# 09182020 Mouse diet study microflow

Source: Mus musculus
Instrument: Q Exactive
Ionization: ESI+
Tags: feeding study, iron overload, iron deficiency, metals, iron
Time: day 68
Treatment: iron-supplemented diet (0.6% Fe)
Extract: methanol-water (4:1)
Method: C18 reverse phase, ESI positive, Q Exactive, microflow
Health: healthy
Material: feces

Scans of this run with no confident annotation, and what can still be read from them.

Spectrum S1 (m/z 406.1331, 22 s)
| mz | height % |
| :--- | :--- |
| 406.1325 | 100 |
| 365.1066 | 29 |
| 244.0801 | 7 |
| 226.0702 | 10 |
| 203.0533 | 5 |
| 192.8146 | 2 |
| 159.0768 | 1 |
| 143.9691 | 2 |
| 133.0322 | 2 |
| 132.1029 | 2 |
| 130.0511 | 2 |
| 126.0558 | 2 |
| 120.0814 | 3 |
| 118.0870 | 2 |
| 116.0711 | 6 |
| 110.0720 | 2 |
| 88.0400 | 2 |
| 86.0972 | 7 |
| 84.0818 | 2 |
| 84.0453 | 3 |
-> Neutral losses: C6H10O5 to 244.0801, C6H12O6 to 226.0702. Fragments with one fitting formula: 159.0768 C6H11N2O3+, 126.0558 C6H8NO2+, 120.0814 C8H10N+, 118.0870 C5H12NO2+, 116.0711 C5H10NO2+, 110.0720 C5H8N3+, 88.0400 C3H6NO2+, 86.0972 C5H12N+. Often a marker: 86.0972 (leucine or isoleucine immonium); isomers are possible. Formula: undetermined. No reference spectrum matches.

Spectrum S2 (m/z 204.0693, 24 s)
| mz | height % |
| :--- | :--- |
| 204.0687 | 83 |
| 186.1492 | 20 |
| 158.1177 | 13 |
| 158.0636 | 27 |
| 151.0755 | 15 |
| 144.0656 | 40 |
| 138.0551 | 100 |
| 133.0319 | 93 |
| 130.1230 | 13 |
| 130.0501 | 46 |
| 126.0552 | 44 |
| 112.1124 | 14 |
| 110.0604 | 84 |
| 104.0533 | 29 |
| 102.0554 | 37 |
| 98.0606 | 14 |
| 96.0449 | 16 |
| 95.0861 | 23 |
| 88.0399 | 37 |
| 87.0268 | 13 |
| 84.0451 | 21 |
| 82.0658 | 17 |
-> Ion formula probably C8H14NO3S+. Confidence 0.74.
Fragment ions: 82.0658: C5H8N+ | 84.0451: C4H6NO+ | 87.0268: C4H7S+ | 88.0399: C3H6NO2+ | 95.0861: C7H11+ | 96.0449: C5H6NO+ | 98.0606: C5H8NO+ | 102.0554: C4H8NO2+ | 104.0533: C4H10NS+ | 110.0604: C6H8NO+ | 112.1124: C7H14N+ | 126.0552: C6H8NO2+ | 130.0501: C5H8NO3+ | 133.0319: C5H9O2S+ | 138.0551: C7H8NO2+ | 144.0656: C6H10NO3+ | 158.0636: C7H12NOS+ | 204.0687: C8H14NO3S+ precursor

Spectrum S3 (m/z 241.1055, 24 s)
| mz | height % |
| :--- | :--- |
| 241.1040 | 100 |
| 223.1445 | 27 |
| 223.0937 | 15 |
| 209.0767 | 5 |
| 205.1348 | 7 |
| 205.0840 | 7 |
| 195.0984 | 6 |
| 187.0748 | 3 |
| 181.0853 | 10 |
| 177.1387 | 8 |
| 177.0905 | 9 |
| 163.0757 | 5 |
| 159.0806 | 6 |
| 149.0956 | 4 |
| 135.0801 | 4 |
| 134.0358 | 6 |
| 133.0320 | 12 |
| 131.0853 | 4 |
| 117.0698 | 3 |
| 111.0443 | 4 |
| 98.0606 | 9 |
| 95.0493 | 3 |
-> Neutral losses: 2 H2O to 205.0840, 3 H2O to 187.0748, C2H4O2 to 181.0853, CH2O2 + H2O to 177.0905. Fragments with one fitting formula: 117.0698 C9H9+, 111.0443 C6H7O2+, 98.0606 C5H8NO+, 95.0493 C6H7O+. Formula: undetermined. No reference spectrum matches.
